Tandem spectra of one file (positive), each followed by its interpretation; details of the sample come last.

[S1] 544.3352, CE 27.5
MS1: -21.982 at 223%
strong (>30%): 104.1074 [C5H14NO+] 184.0740 [C5H15NO4P+]
medium (5-30%): 86.0969 [C5H12N+] 91.9539 485.2662 [C25H42O7P+ loss of C3H9N] 544.3417 [precursor]
weak (<5%): 66.9209 70.9900 82.0179 138.9312 170.8376 192.8452 251.1120 258.1125
Which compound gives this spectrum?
Probably LPC 20:4, C28H50NO7P, as [M+H]+. (p = 0.89). RT 4.0 min.

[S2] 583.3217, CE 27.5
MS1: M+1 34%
strong (>30%): 155.0108 [C3H8O5P+] 341.3061 [C21H41O3+]
medium (5-30%): 57.0704 [C4H9+] 71.0859 [C5H11+] 77.9965 83.0859 [C6H11+] 85.1014 [C6H13+] 89.0599 [C4H9O2+] 91.9530 95.0858 [C7H11+] 97.1018 [C7H13+] 98.9850 [H4O4P+] 104.1073 105.1110 109.0291 [C6H5O2+] 109.1017 [C8H13+] 122.8324 184.0739 202.8620 402.1506 505.5272
What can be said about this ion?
Probably LPI 18:0, C27H53O12P, as [M+H-H2O]+. (p = 0.79). RT 3.9 min.

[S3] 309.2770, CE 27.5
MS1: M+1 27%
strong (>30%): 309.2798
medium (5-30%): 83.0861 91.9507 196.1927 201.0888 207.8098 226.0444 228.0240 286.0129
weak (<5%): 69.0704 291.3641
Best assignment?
Tentative composition C20H37O2+. A better scan would help confirm this. RT 3.7 min.

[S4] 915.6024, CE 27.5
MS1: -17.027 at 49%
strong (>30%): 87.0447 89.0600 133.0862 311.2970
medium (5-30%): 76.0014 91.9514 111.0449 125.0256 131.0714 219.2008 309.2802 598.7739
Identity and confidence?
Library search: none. No formula scored well. Low-mass fragments fit 89.0600 C4H9O2+, 87.0447 C4H7O2+. RT 3.9 min.

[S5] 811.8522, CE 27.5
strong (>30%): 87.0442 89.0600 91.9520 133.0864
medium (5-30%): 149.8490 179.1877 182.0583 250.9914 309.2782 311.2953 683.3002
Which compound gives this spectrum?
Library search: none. No formula scored well. Low-mass fragments fit 89.0600 C4H9O2+, 87.0442 C4H7O2+. RT 4.0 min.

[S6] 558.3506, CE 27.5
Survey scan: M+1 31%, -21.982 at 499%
strong (>30%): 104.1074 [C5H14NO+] 499.2810 [C24H45NaO7P+ loss of C3H9N]
medium (5-30%): 86.0970 [C5H12N+] 146.9821 [C2H5NaO4P+] 353.3066
weak (<5%): 91.9526 114.9739 184.0746 281.1680 334.1378 405.4582 426.2146 558.3522 [precursor]
Best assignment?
Tentatively the lipid LPC 19:1 (C27H54NO7P, [M+Na]+). (p = 0.50). RT 3.8 min.

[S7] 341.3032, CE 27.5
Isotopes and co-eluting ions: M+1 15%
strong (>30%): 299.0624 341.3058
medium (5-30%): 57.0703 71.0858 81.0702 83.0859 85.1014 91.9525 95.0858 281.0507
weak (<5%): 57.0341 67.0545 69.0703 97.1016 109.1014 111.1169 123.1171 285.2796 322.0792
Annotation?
The ion is C21H41O3+. RT 3.8 min.

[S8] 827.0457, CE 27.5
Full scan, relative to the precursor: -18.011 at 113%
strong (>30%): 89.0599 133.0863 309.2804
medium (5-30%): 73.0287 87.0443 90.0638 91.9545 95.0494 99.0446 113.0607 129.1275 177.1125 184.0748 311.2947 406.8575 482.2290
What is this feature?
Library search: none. No formula scored well. Low-mass fragments fit 89.0599 C4H9O2+, 87.0443 C4H7O2+, 73.0287 C3H5O2+. RT 3.9 min.

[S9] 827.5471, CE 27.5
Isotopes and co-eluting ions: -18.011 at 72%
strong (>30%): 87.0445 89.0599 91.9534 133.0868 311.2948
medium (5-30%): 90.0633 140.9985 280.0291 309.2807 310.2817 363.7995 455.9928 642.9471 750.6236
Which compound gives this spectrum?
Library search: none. No formula scored well. Low-mass fragments fit 89.0599 C4H9O2+, 87.0445 C4H7O2+. RT 4.0 min.

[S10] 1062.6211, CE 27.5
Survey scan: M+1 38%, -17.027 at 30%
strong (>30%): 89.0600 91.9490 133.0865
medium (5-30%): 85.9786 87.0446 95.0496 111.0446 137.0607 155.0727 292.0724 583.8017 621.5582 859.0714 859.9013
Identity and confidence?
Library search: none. No formula scored well. Low-mass fragments fit 89.0600 C4H9O2+, 87.0446 C4H7O2+. RT 3.8 min.

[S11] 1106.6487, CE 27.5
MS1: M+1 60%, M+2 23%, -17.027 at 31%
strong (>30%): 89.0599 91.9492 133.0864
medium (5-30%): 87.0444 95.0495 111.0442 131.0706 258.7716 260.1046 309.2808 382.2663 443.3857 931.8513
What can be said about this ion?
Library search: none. No formula scored well. Low-mass fragments fit 89.0599 C4H9O2+, 87.0444 C4H7O2+. RT 3.7 min.

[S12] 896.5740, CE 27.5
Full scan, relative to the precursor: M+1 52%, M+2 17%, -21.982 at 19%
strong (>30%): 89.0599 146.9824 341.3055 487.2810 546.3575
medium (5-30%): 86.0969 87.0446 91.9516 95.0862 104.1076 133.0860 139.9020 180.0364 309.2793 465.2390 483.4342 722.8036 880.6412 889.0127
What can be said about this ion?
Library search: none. No formula scored well. Low-mass fragments fit 104.1076 C5H14NO+, 95.0862 C7H11+, 89.0599 C4H9O2+, 87.0446 C4H7O2+, 86.0969 C5H12N+. RT 3.9 min.

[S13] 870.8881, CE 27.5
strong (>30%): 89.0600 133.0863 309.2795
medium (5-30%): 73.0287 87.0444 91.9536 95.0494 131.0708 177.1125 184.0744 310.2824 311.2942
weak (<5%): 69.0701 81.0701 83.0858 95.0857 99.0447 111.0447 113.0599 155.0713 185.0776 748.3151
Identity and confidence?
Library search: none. No formula scored well. Low-mass fragments fit 89.0600 C4H9O2+, 87.0444 C4H7O2+, 73.0287 C3H5O2+. The spectrum may be mixed. RT 3.8 min.

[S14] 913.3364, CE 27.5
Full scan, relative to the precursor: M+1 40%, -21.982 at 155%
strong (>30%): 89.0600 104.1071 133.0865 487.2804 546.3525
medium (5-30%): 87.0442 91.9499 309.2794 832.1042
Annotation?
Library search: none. No formula scored well. Low-mass fragments fit 104.1071 C5H14NO+, 89.0600 C4H9O2+, 87.0442 C4H7O2+. RT 3.9 min.

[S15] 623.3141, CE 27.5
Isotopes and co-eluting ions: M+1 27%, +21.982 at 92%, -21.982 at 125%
strong (>30%): 265.0099 283.0201 341.3061 [C21H41O3+] 443.2542 [C21H41NaO6P+ loss of C6H12O6] 623.3164 [precursor]
medium (5-30%): 56.9660 57.0702 [C4H9+] 85.9774 91.9542 146.9819 [C2H5NaO4P+] 176.9937 [C3H7NaO5P+] 203.0532 [C6H12NaO6+] 262.0455 357.0541 [C9H19NaO11P+] 461.2654 [C21H43NaO7P+ loss of C6H10O5] 468.9345
Identity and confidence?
Tentatively the lipid LPI 18:0 (C27H53O12P, [M+Na]+). This ion alone may not settle the call. (p = 0.55). RT 3.8 min.

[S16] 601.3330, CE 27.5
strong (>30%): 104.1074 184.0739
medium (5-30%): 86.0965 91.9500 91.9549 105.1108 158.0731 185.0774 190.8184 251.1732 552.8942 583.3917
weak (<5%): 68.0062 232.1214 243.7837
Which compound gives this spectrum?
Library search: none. No formula scored well. Low-mass fragments fit 104.1074 C5H14NO+, 86.0965 C5H12N+. The spectrum may be mixed. RT 3.9 min.

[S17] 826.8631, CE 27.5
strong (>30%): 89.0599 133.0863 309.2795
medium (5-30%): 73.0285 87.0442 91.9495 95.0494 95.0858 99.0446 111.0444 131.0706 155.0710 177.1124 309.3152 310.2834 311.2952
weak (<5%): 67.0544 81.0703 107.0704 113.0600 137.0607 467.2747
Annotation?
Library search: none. No formula scored well. Low-mass fragments fit 95.0858 C7H11+, 89.0599 C4H9O2+, 87.0442 C4H7O2+, 73.0285 C3H5O2+. The spectrum may be mixed. RT 3.8 min.

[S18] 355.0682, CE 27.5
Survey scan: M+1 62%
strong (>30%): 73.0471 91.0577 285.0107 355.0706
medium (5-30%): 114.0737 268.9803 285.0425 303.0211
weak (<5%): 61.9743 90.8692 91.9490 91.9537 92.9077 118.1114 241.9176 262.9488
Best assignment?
Likely siloxane background ion. (p = 0.95). RT 3.9 min.

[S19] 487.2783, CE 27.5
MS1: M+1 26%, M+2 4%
strong (>30%): 146.9823 [C2H5NaO4P+] 341.3062 [C21H41O3+ loss of C2H4NaO4P]
medium (5-30%): 57.0705 [C4H9+] 71.0861 [C5H11+] 85.1018 [C6H13+] 487.2803 [precursor]
weak (<5%): 57.0341 83.0860 91.9517 95.0865 97.1016 109.1019 164.9935 285.2791
What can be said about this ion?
C23H45NaO7P+; most likely C23H45O7P as [M+Na]+. No structure assigned. (p = 0.87). RT 3.9 min.
Ranked candidates for C23H45O7P [M+Na]+: CCCCCCCCCCCCCCCCCC(=O)OCC(O)COP1(=O)OCCO1 (in silico), p=0.19 | other, p=0.81

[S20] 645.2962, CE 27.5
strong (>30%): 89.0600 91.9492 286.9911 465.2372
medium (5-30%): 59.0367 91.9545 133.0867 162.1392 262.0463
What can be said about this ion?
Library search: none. No formula scored well. Mass differences fit C6H12O6 to 465.2372. Low-mass fragments fit 89.0600 C4H9O2+. The spectrum may be mixed. RT 3.8 min.

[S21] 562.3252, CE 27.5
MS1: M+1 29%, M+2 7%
strong (>30%): 104.1074 [C5H14NO+]
medium (5-30%): 86.0967 [C5H12N+] 162.9562 [C2H5KO4P+] 503.2557 [C23H45KO7P+ loss of C3H9N]
weak (<5%): 91.9528 341.3056 562.3303 [precursor]
What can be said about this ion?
Probably LPC 18:0, C26H54NO7P, as [M+K]+. (p = 0.78). RT 3.9 min.

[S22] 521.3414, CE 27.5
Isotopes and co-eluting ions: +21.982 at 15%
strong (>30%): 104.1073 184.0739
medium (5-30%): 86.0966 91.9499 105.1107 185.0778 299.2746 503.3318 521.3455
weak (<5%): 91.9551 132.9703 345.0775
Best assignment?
Probably LPC 18:2, C26H50NO7P, as [M+H]+. The selected precursor is its M+1 isotope peak. (p = 0.75). RT 3.8 min.

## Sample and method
Source: Mus musculus
Mass spectrometer: Thermo Q Exactive Orbitrap
Medium: high-fat diet
Material: blood plasma
Treatment: vehicle
Sample metadata: chromatography: Reversed phase; Thermo Acclaim C30 (150 x 2.1mm,3um); sample source: Plasma; diet: HFD
Dataset: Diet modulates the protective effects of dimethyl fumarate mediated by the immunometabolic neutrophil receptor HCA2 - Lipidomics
